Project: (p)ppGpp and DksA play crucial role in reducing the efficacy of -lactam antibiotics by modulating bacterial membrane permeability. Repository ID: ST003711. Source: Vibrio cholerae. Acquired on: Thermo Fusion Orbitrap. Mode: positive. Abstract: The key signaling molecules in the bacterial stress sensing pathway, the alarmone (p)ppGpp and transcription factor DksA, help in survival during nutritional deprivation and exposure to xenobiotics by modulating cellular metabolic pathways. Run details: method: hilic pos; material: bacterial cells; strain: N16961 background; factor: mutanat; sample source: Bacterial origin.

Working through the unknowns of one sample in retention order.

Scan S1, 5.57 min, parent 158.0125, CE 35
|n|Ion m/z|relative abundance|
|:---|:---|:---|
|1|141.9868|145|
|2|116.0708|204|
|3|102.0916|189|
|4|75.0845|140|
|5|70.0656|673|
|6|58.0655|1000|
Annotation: No formula scored well. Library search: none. The spectrum may be mixed.

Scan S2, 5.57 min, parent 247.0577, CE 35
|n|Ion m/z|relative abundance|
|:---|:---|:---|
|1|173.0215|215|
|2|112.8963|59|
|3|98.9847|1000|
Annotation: Likely glycero-3-phospho-(1'-glycerol), O=P(O)(OCC(O)CO)OCC(O)CO (C6H15O8P, [M+H]+). Confidence 0.71.
Peak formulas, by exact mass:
  98.9847 H4O4P+
  173.0215 C3H10O6P+
Possible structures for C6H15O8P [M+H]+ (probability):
  glycero-3-phospho-(1'-glycerol), O=P(O)(OCC(O)CO)OCC(O)CO (0.71)
  O=P(O)(OCC(O)CO)OC(CO)CO (0.04)
  other (0.25)

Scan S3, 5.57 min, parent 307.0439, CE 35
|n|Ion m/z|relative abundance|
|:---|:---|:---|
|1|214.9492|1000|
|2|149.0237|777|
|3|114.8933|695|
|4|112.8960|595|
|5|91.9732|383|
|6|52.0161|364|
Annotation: Reads as inorganic or metal-containing ion. Confidence 0.80.

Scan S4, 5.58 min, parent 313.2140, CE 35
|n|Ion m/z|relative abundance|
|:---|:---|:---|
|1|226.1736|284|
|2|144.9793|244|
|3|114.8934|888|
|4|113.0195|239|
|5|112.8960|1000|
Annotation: The ion is C16H34KO3+. Another ion of the same compound would help confirm this. Much of the strong signal is not assigned to this ion.

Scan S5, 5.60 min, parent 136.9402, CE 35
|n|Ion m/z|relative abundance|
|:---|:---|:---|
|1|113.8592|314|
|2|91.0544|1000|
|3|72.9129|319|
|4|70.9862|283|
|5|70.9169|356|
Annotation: Reads as inorganic or metal-containing ion. Confidence 0.65.

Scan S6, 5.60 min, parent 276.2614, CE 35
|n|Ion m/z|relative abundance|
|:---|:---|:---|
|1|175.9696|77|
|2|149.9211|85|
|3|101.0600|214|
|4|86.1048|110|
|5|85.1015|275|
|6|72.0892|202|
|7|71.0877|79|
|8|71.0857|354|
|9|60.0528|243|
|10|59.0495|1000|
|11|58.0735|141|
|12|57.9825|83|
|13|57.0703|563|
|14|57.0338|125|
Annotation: Ion C16H35O3+, likely [M+H]+ of C16H34O3; structure open. What was isolated is the M+1 isotope of that ion. Confidence 0.91.

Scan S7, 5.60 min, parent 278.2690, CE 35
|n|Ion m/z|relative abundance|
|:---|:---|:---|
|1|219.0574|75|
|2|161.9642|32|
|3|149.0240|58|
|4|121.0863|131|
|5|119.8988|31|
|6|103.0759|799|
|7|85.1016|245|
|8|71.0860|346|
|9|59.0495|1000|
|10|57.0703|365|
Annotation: Tentatively 1-[2-(2-methoxyethoxy)ethoxy]decane, CCCCCCCCCCOCCOCCOC or a related isomer (C15H32O3, [M+NH4]+). Class: Organooxygen compounds. Confidence 0.52.
Peak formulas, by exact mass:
  57.0703 C4H9+
  59.0495 C3H7O+
  71.0860 C5H11+
  85.1016 C6H13+
  103.0759 C5H11O2+
  121.0863 C5H13O3+
Possible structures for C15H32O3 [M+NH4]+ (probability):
  1-[2-(2-methoxyethoxy)ethoxy]decane, CCCCCCCCCCOCCOCCOC (0.52)
  2-(1-decoxypropan-2-yloxy)ethanol, CCCCCCCCCCOCC(C)OCCO (0.04)
  other (0.44)

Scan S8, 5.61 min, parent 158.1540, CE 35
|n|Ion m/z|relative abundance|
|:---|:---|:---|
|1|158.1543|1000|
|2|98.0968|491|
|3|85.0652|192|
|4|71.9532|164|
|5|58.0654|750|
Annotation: [M+H]+ of C9H19NO; best candidate, uncertain: 2,2,6,6-Tetramethyl-4-piperidinol, CC1(C)CC(O)CC(C)(C)N1. Confidence 0.56. The spectrum may be mixed.
Peak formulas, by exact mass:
  58.0654 C3H8N+
  85.0652 C5H9O+
  98.0968 C6H12N+
  158.1543 precursor
Possible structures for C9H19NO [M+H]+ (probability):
  2,2,6,6-Tetramethyl-4-piperidinol, CC1(C)CC(O)CC(C)(C)N1 (0.56)
  other (0.44)
